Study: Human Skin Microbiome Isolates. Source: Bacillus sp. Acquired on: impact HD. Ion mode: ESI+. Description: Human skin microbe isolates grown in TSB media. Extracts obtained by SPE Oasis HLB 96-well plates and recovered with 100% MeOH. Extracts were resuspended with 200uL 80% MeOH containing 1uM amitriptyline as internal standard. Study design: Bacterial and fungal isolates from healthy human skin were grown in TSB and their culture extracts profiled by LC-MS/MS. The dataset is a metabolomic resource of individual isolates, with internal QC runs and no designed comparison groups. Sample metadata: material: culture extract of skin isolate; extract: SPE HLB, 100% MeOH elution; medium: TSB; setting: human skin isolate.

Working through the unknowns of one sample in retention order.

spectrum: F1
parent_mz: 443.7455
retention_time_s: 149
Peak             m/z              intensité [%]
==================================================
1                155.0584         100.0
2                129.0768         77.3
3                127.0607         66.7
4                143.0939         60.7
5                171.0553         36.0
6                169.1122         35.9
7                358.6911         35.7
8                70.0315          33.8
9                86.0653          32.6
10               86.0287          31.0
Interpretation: No confident match or formula.

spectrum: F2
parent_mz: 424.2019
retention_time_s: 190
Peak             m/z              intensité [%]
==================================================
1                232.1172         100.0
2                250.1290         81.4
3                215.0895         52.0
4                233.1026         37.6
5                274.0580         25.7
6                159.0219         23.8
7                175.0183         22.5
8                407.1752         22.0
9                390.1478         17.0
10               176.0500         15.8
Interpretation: Neutral losses: NH3 to 407.1752.

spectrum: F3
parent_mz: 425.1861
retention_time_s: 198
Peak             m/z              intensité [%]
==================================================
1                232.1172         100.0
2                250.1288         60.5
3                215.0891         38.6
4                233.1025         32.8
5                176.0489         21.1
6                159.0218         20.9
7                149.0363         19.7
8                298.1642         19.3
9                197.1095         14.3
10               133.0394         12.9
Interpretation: Unassigned.

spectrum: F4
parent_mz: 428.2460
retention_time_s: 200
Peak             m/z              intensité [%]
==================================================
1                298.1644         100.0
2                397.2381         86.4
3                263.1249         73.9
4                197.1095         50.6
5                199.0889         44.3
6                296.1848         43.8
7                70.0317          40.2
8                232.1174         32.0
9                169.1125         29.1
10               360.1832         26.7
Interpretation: Neutral losses: C5H8 to 360.1832.

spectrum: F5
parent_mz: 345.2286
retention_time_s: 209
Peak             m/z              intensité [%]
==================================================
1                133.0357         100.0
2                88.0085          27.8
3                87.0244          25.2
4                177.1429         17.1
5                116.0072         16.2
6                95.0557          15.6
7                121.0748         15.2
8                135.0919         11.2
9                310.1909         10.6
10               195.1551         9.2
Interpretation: Neutral losses: H2O + NH3 to 310.1909. By mass alone: 135.0919 C8H11N2+.

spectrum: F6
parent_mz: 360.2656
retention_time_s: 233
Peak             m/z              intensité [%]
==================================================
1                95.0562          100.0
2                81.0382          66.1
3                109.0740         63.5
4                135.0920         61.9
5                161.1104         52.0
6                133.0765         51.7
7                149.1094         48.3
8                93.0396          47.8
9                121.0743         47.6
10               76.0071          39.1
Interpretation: By mass alone: 135.0920 C8H11N2+, 133.0765 C8H9N2+.

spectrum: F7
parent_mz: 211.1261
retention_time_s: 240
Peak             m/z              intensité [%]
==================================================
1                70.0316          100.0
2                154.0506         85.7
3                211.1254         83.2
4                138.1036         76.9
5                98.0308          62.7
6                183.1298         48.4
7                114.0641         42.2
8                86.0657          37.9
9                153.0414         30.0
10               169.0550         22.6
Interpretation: Neutral losses: CO to 183.1298.

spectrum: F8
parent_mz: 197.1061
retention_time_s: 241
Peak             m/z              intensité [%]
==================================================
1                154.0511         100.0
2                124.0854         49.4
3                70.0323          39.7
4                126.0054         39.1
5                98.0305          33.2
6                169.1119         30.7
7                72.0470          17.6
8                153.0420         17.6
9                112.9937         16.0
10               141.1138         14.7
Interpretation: Neutral losses: CO to 169.1119.

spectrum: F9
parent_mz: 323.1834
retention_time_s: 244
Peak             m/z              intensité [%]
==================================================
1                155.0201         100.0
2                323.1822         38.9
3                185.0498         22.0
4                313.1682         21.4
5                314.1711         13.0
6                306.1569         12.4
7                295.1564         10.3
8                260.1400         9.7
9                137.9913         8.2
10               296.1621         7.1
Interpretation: Neutral losses: NH3 to 306.1569.

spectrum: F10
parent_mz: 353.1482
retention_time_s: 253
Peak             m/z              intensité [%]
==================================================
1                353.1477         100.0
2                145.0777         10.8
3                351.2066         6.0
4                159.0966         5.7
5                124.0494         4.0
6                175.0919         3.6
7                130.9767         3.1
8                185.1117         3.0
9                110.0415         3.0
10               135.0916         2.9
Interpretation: Tentative composition C18H22N2NaO4+. A better scan would help confirm this.

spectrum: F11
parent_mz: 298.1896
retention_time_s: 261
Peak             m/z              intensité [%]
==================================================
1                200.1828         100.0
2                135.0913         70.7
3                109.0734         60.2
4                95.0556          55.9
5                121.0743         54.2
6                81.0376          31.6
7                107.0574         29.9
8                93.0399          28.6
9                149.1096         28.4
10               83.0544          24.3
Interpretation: By mass alone: 135.0913 C8H11N2+.

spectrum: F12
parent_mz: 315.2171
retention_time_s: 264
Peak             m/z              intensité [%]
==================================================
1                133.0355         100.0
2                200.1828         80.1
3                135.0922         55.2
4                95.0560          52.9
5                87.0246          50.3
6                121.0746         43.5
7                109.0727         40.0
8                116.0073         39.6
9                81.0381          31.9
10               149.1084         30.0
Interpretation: By mass alone: 135.0922 C8H11N2+.

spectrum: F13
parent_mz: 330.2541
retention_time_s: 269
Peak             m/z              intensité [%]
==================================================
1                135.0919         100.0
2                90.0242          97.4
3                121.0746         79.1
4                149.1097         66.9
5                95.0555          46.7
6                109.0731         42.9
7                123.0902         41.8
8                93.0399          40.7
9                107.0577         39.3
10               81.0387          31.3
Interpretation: By mass alone: 135.0919 C8H11N2+.

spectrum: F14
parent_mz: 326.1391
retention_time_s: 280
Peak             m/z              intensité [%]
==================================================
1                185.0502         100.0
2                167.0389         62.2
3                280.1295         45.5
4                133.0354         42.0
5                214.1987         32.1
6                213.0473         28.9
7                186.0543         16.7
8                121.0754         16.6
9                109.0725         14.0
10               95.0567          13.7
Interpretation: Tentative composition C19H20NO4+. Some main peaks are unassigned, so the spectrum may be mixed.

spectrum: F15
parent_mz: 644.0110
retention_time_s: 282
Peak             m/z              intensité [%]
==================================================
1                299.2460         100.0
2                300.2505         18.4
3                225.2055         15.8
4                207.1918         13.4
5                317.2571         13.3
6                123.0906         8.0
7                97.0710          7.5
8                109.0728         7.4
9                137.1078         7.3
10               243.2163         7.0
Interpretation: By mass alone: 137.1078 C8H13N2+.
